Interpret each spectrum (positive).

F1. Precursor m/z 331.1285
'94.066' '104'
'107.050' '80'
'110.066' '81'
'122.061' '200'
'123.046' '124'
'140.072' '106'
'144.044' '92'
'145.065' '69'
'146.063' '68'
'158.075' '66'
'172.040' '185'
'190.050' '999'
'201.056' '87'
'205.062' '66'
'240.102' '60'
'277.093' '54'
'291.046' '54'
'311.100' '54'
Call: Best ion formula, uncertain: C17H19N2O5+. Confidence 0.51. Elutes at 2.7 min.
Fragment ions: 94.066 = C6H8N+; 107.050 = C7H7O+; 122.061 = C7H8NO+; 140.072 = C7H10NO2+; 145.065 = C10H9O+; 172.040 = C10H6NO2+; 190.050 = C10H8NO3+; 201.056 = C12H9O3+; 205.062 = C10H9N2O3+; 240.102 = C15H14NO2+

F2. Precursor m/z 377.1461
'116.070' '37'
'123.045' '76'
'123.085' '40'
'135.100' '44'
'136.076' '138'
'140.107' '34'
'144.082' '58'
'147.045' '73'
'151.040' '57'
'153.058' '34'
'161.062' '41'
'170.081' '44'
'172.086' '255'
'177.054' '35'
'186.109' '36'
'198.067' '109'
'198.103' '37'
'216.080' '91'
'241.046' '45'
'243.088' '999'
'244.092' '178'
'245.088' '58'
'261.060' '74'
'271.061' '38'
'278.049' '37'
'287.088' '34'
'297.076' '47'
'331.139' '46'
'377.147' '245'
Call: Tentatively Riboflavin, Cc1cc2nc3c(=O)[nH]c(=O)nc-3n(CC(O)C(O)C(O)CO)c2cc1C (C17H20N4O6, [M+H]+). Confidence 0.65. Elutes at 2.9 min.
Ranked candidates for C17H20N4O6 [M+H]+: Riboflavin, Cc1cc2nc3c(=O)[nH]c(=O)nc-3n(CC(O)C(O)C(O)CO)c2cc1C, p=0.65; Cc1cc2nc3[nH]c(=O)n(CC(O)C(O)C(O)CO)c(=O)c3nc2cc1C, p=0.09; Cc1cccc2c1nc1c(=O)n(C)c(=O)nc-1n2CC(O)C(O)C(O)CO, p=0.06; Cc1cc2nc(-c3nnco3)c(=O)n(CC(O)C(O)C(O)CO)c2cc1C, p=0.05; none of these, p=0.15
Fragment ions: 136.076 = C8H10NO+; 144.082 = C10H10N+; 147.045 = C9H7O2+; 151.040 = C8H7O3+; 170.081 = C8H12NO3+; 198.067 = C11H8N3O+; 241.046 = C9H9N2O6+; 245.088 = C8H13N4O5+; 377.147 = C17H21N4O6+ (precursor)

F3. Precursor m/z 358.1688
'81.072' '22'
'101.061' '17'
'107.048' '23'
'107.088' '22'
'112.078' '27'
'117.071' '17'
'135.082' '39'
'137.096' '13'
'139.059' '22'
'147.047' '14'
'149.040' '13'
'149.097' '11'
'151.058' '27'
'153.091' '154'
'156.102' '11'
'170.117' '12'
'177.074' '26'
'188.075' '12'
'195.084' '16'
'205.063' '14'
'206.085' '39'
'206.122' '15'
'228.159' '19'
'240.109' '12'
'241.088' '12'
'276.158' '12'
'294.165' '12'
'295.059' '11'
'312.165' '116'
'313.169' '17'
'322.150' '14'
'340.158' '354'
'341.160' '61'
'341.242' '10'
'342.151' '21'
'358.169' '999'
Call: Ion C18H21FN5O2+, likely [M+H]+ of C18H20FN5O2; structure open. This scan alone may not settle the call. Confidence 0.71. Elutes at 3.0 min.
Fragment ions: 101.061 = C5H9O2+; 107.088 = C5H12FO+; 112.078 = C6H10NO+; 153.091 = C9H13O2+; 195.084 = C11H12FO2+; 206.085 = C9H9FN5+; 312.165 = C17H19FN5+; 340.158 = C18H19FN5O+; 358.169 = C18H21FN5O2+ (precursor)

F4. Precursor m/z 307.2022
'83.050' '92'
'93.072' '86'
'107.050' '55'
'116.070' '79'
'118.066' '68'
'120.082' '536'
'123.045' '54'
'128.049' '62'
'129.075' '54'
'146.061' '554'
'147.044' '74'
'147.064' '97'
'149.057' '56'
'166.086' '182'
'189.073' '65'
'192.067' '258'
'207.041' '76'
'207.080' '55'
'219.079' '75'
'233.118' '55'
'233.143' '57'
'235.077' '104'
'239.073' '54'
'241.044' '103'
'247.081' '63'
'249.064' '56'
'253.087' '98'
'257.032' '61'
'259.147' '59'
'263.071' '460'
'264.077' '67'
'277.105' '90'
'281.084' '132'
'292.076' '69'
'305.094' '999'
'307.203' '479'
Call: Best ion formula, uncertain: C17H27N2O3+. Elutes at 3.0 min.

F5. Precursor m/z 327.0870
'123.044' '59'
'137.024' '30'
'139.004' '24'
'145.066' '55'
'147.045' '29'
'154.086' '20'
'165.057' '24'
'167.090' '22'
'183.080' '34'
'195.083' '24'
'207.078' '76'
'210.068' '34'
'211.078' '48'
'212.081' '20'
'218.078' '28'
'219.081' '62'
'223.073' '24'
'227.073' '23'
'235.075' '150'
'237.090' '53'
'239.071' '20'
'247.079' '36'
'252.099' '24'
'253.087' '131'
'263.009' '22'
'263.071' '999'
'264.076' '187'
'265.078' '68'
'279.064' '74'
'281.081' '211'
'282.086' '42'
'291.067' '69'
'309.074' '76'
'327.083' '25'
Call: Ion C18H15O6+, likely [M+H]+ of C18H14O6; structure open. Confidence 0.84. Elutes at 3.0 min.
Fragment ions: 145.066 = C10H9O+; 211.078 = C14H11O2+; 219.081 = C16H11O+; 253.087 = C16H13O3+; 263.071 = C17H11O3+; 281.081 = C17H13O4+; 291.067 = C18H11O4+

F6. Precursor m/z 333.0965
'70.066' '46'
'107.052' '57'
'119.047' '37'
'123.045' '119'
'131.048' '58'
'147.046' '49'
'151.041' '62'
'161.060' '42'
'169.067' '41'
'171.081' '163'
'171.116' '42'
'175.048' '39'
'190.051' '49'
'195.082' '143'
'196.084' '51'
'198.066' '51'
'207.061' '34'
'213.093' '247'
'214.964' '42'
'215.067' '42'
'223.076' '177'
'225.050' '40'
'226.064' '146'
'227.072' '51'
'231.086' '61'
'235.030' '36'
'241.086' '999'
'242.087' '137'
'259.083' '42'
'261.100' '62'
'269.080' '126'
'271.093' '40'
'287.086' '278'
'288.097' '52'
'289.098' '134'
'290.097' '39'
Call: Likely metal adduct ion. Confidence 0.54. Elutes at 3.0 min.

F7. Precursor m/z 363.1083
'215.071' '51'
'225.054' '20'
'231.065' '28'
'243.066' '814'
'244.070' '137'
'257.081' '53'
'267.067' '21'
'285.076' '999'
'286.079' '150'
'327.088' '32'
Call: Ion C18H19O8+, likely [M+H]+ of C18H18O8; structure open. Confidence 0.86. Elutes at 3.2 min.
Fragment ions: 215.071 = C13H11O3+; 243.066 = C14H11O4+; 257.081 = C15H13O4+; 285.076 = C16H13O5+

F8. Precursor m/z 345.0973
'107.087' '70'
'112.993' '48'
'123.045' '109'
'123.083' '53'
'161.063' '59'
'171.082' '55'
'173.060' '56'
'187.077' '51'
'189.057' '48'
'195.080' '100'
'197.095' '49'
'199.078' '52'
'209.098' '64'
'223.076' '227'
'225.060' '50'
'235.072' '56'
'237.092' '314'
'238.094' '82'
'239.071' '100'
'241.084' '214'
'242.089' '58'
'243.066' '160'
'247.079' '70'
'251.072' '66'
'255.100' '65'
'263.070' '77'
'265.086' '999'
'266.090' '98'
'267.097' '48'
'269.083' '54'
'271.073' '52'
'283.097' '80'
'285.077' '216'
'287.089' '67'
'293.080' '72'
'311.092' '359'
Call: Best ion formula, uncertain: C18H17O7+. Another ion of the same compound would help confirm this. Confidence 0.87. Elutes at 3.2 min.
Fragment ions: 107.087 = C8H11+; 171.082 = C12H11O+; 173.060 = C11H9O2+; 187.077 = C12H11O2+; 189.057 = C11H9O3+; 199.078 = C13H11O2+; 209.098 = C15H13O+; 223.076 = C15H11O2+; 237.092 = C16H13O2+; 239.071 = C15H11O3+; 243.066 = C14H11O4+; 251.072 = C16H11O3+; 263.070 = C17H11O3+; 265.086 = C17H13O3+; 269.083 = C16H13O4+; 283.097 = C17H15O4+; 285.077 = C16H13O5+

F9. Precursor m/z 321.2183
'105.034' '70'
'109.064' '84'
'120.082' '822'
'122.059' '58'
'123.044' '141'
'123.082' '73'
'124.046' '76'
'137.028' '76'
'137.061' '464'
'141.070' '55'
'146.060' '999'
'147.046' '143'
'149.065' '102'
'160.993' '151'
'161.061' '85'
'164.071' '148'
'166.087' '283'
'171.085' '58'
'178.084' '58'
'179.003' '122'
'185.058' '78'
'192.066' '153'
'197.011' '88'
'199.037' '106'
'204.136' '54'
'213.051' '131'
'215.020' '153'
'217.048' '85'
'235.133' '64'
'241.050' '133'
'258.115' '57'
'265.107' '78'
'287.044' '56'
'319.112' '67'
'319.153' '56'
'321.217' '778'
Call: Best ion formula, uncertain: C18H29N2O3+. Confidence 0.53. Elutes at 3.2 min.
Fragment ions: 105.034 = C7H5O+; 109.064 = C7H9O+; 120.082 = C8H10N+; 122.059 = C7H8NO+; 123.082 = C8H11O+; 137.061 = C8H9O2+; 141.070 = C11H9+; 146.060 = C9H8NO+; 161.061 = C10H9O2+; 164.071 = C9H10NO2+; 166.087 = C9H12NO2+; 192.066 = C10H10NO3+; 235.133 = C14H19O3+; 321.217 = C18H29N2O3+ (precursor)

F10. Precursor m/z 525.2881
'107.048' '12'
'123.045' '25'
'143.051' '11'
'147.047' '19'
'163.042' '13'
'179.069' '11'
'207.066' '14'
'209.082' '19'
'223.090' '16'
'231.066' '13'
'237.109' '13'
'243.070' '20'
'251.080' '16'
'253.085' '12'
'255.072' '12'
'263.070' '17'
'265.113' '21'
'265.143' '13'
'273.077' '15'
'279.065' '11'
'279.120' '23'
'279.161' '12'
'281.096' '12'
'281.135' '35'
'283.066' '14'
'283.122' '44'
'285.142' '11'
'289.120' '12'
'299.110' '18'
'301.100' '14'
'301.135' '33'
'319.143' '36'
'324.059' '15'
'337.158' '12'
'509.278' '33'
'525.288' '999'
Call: Best ion formula, uncertain: C22H46NaO12+. Another ion of the same compound would help confirm this. Elutes at 3.3 min.

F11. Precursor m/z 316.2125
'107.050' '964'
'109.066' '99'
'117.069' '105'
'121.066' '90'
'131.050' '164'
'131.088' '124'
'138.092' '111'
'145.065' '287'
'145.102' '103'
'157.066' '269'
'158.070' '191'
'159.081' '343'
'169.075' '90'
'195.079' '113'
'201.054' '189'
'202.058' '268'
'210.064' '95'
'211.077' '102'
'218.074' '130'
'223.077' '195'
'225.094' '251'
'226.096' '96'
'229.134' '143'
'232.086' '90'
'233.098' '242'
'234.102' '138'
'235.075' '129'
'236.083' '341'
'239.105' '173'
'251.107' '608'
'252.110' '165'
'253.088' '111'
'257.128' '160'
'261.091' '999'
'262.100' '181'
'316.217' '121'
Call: Best ion formula, uncertain: C16H30NO5+. This scan alone may not settle the call. Some main peaks are unassigned, so the spectrum may be mixed. Elutes at 3.4 min.

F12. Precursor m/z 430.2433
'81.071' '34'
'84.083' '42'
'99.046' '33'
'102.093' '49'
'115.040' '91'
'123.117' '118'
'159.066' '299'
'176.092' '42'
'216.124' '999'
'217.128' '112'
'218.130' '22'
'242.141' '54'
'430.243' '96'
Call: Likely COC(=O)CCC(=O)OCCN1C(C)(C)CC(OC(=O)CCC(=O)OC)CC1(C)C (C21H35NO8, [M+H]+). Class: Carboxylic acids and derivatives. Confidence 0.78. Elutes at 3.5 min.
Ranked candidates for C21H35NO8 [M+H]+: COC(=O)CCC(=O)OCCN1C(C)(C)CC(OC(=O)CCC(=O)OC)CC1(C)C, p=0.78; none of these, p=0.22
Fragment ions: 102.093 = C5H12NO+; 115.040 = C5H7O3+; 123.117 = C9H15+; 159.066 = C7H11O4+; 176.092 = C7H14NO4+; 216.124 = C10H18NO4+; 242.141 = C12H20NO4+; 430.243 = C21H36NO8+ (precursor)

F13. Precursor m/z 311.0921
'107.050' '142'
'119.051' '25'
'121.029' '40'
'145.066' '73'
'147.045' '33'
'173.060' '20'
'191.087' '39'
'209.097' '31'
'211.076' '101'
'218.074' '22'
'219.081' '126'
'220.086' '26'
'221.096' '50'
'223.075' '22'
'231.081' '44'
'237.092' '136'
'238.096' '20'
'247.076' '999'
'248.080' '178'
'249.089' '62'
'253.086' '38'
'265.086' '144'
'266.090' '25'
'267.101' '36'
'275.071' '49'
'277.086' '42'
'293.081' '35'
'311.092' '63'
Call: Ion C18H15O5+, likely [M+H]+ of C18H14O5; structure open. Confidence 0.88. Elutes at 3.5 min.
Fragment ions: 107.050 = C7H7O+; 145.066 = C10H9O+; 211.076 = C14H11O2+; 219.081 = C16H11O+; 221.096 = C16H13O+; 231.081 = C17H11O+; 237.092 = C16H13O2+; 247.076 = C17H11O2+; 265.086 = C17H13O3+; 275.071 = C18H11O3+; 311.092 = C18H15O5+ (precursor)

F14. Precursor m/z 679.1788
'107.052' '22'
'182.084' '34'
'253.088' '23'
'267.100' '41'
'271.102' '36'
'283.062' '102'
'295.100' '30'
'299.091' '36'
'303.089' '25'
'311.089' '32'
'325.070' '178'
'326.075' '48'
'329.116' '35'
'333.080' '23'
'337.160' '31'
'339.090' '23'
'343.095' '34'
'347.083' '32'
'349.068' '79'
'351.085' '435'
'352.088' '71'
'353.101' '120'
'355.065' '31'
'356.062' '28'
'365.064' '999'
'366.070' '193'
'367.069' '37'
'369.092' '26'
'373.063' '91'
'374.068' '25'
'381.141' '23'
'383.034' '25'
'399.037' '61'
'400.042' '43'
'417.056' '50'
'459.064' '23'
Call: Best ion formula, uncertain: C36H32NaO12+. Confidence 0.72. Elutes at 3.5 min.
Fragment ions: 267.100 = C15H16NaO3+; 283.062 = C16H11O5+; 325.070 = C16H14NaO6+

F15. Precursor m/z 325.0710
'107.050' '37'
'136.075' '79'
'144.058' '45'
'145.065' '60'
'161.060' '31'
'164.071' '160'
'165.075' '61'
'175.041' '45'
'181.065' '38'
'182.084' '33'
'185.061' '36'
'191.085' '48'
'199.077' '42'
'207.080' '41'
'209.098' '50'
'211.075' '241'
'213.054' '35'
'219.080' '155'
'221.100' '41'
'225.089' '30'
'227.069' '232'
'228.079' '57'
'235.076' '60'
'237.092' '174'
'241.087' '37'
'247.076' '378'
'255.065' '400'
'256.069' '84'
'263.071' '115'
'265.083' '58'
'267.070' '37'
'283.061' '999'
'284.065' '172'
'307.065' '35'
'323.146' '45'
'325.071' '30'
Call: Ion C18H13O6+, likely [M+H]+ of C18H12O6; structure open. Confidence 0.77. Elutes at 3.6 min.
Fragment ions: 145.065 = C10H9O+; 175.041 = C10H7O3+; 191.085 = C15H11+; 209.098 = C15H13O+; 211.075 = C14H11O2+; 235.076 = C16H11O2+; 237.092 = C16H13O2+; 247.076 = C17H11O2+; 255.065 = C15H11O4+; 263.071 = C17H11O3+; 283.061 = C16H11O5+; 325.071 = C18H13O6+ (precursor)

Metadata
Species: Ceratotherium simum simum
Mass spectrometer: maXis
Study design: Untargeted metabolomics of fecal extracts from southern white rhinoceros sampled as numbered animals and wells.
Material: feces
Method: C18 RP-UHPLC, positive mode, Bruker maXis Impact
Extract: methanol
Study: SD Zoo - TheWilds - Maxis
Keywords: Rhino, fecal
